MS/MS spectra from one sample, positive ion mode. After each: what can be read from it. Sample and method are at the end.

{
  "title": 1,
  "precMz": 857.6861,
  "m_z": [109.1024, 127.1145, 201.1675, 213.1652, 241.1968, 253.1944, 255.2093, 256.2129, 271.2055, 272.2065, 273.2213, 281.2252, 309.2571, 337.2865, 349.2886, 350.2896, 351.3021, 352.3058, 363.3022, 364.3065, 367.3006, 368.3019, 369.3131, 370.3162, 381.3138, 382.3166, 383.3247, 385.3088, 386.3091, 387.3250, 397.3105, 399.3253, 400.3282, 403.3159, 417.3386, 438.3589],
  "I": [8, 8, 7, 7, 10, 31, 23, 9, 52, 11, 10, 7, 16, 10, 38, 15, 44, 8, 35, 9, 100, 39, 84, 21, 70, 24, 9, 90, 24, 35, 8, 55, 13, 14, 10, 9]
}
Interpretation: Low-mass fragments fit 109.1024 C8H13+. Formula: undetermined. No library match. Retention time: 5.7 min.

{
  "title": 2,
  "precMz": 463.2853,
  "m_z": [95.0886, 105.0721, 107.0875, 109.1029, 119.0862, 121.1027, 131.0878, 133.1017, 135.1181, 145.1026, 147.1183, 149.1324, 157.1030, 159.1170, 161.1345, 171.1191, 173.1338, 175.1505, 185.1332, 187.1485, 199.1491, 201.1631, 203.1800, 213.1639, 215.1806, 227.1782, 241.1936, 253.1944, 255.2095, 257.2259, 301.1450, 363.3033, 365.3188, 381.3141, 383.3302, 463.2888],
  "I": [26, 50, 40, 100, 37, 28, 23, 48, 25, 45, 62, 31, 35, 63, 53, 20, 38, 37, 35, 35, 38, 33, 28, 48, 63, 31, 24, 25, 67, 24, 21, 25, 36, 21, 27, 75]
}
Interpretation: Losses from the precursor: SO3 to 383.3302. Low-mass fragments fit 159.1170 C12H15+, 149.1324 C11H17+, 135.1181 C10H15+, 133.1017 C10H13+, 119.0862 C9H11+. Formula: undetermined. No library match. Retention time: 5.8 min.

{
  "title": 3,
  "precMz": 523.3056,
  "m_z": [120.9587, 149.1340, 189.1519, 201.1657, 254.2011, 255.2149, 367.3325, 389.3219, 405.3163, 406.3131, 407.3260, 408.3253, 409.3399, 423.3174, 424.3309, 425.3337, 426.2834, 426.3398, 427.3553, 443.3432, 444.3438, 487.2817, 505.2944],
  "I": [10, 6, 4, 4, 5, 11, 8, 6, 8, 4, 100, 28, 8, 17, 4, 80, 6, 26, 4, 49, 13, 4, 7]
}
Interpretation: Composition C27H48NaO6S+; not identified further. This scan alone may not settle the call. Some main peaks are unassigned, so the spectrum may be mixed. Retention time: 5.9 min.

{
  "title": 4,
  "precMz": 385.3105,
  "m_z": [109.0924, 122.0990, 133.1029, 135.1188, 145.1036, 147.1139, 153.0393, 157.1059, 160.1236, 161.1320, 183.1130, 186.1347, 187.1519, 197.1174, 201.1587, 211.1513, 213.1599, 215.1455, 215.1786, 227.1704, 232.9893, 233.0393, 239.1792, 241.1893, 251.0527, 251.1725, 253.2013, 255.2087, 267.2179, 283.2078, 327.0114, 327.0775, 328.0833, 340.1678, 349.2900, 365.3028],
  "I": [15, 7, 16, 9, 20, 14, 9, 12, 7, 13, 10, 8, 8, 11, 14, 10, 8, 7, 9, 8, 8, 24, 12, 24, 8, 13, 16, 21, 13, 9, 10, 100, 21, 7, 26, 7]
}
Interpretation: Composition C26H41O2+; not identified further. This scan alone may not settle the call. Some main peaks are unassigned, so the spectrum may be mixed. Retention time: 6.0 min.

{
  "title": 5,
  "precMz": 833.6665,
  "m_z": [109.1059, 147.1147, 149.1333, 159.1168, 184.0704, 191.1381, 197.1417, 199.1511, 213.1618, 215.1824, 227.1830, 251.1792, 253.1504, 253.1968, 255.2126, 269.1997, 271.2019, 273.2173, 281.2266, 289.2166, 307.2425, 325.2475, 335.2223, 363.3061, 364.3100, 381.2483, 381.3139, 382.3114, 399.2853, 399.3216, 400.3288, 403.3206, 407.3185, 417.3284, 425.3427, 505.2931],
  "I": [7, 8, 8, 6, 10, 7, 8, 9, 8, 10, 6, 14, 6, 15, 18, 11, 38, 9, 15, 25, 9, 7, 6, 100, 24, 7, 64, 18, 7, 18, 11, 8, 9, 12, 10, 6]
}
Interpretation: Low-mass fragments fit 159.1168 C12H15+, 149.1333 C11H17+. Formula: undetermined. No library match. Retention time: 6.1 min.

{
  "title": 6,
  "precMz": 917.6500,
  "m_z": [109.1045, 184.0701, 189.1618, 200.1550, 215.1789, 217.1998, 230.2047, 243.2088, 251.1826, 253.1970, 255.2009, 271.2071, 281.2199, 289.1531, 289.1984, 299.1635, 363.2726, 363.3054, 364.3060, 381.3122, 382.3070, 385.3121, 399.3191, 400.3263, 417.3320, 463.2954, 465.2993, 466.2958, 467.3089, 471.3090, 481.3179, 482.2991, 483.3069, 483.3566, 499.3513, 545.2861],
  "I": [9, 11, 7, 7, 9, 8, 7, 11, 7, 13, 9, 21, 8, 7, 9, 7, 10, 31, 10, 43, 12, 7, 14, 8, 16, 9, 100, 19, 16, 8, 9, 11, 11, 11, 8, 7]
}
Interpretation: Best ion formula, uncertain: C54H90N2NaO8+. This ion alone may not settle the call. Confidence 0.68. Retention time: 6.1 min.
Assigned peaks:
  215.1789 = C16H23+
  251.1826 = C12H27O5+
  253.1970 = C19H25+
  271.2071 = C19H27O+
  289.1984 = C15H29O5+
  363.2726 = C19H39O6+
  363.3054 = C27H39+
  385.3121 = C26H41O2+

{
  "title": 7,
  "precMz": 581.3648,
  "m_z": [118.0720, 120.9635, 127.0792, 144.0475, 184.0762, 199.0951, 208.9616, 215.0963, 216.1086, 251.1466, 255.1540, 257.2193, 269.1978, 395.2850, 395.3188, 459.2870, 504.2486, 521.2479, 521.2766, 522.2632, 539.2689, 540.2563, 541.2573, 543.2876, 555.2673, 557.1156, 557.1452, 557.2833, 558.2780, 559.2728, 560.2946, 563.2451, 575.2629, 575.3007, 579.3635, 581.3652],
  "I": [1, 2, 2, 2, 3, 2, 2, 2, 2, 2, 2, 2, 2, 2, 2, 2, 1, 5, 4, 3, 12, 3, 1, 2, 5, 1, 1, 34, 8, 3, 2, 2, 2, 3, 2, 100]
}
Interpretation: Composition C30H54NaO9+; not identified further. This ion alone may not settle the call. Retention time: 6.2 min.

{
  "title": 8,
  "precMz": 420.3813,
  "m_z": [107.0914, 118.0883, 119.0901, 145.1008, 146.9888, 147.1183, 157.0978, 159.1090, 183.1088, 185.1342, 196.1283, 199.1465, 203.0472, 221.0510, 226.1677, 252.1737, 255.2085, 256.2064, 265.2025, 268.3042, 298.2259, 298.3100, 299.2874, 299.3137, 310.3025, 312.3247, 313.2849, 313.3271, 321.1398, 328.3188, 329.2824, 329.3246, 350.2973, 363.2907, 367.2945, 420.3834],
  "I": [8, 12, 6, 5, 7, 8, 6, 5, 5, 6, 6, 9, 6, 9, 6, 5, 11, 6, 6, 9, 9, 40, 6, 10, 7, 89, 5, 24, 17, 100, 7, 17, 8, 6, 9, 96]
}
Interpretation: Best ion formula, uncertain: C27H50NO2+. Confidence 0.80. Retention time: 6.2 min.
Assigned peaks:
  145.1008 = C11H13+
  199.1465 = C15H19+
  298.3100 = C19H40NO+ (C8H10O lost)
  312.3247 = C20H42NO+ (C7H8O lost)
  328.3188 = C20H42NO2+ (C7H8 lost)
  420.3834 = precursor

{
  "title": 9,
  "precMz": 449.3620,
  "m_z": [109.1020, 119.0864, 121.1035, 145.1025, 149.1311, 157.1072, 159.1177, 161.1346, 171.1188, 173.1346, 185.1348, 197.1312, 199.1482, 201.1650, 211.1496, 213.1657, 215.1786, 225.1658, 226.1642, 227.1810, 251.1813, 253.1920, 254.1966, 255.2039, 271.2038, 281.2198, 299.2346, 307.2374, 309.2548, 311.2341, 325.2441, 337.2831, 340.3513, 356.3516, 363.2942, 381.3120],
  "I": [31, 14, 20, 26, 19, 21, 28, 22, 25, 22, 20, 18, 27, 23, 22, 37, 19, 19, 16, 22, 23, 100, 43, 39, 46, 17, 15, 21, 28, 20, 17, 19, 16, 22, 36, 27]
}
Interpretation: Low-mass fragments fit 109.1020 C8H13+. Formula: undetermined. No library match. Retention time: 6.6 min.

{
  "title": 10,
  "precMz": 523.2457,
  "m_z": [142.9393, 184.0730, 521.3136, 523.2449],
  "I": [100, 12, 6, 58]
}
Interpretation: Best ion formula, uncertain: C22H45KO9P+. This ion alone may not settle the call. Some main peaks are unassigned, so the spectrum may be mixed. Retention time: 6.6 min.

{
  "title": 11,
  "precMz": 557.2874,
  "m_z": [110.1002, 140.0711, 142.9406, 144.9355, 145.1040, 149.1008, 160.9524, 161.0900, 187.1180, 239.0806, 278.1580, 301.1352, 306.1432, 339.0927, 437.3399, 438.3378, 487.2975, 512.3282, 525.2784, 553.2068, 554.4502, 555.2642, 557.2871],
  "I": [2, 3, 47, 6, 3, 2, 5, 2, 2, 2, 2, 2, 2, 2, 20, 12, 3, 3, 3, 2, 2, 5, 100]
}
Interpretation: Composition C26H47NaO9P+; not identified further. This ion alone may not settle the call. Retention time: 6.7 min.

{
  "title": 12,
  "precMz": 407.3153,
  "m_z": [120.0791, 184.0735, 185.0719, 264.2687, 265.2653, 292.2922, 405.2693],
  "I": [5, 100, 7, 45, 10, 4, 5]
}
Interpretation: Tentative formulas, best first: C26H39N4+ (55% of fragment height). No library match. Retention time: 7.4 min.

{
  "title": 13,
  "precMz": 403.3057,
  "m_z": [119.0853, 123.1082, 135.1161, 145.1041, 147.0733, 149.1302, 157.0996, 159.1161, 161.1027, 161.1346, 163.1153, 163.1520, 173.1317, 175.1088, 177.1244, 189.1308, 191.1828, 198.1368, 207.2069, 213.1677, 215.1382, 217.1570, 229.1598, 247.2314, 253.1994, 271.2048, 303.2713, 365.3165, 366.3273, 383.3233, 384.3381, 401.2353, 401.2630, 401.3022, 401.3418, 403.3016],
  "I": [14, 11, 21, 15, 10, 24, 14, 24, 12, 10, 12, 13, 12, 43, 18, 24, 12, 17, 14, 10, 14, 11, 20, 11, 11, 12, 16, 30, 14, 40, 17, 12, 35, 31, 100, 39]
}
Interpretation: Low-mass fragments fit 119.0853 C9H11+. Formula: undetermined. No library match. Retention time: 8.0 min.

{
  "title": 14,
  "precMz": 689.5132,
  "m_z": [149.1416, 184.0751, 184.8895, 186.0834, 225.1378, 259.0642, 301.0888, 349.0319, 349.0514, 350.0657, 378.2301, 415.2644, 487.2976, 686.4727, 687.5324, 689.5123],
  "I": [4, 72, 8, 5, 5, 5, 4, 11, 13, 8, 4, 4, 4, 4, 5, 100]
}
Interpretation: Reads as inorganic or metal-containing ion. This scan alone may not settle the call. Confidence 0.78. Retention time: 8.3 min.

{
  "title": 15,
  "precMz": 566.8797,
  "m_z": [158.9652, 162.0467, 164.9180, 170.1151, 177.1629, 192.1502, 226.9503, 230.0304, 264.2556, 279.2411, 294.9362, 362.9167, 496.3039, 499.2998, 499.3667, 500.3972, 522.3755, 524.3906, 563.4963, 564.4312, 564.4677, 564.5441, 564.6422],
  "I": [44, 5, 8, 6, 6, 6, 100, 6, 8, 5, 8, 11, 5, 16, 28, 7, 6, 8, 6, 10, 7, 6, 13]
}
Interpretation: Reads as inorganic or metal-containing ion. This scan alone may not settle the call. Confidence 0.78. Retention time: 9.3 min.

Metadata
Source given for the study: animalia
Instrument: maXis
Preparation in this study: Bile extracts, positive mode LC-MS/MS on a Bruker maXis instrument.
Material: bile
Method: positive mode LC-MS/MS, maXis
Project: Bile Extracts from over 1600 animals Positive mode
Tags: Bile Acids, Animals, Bile Salts
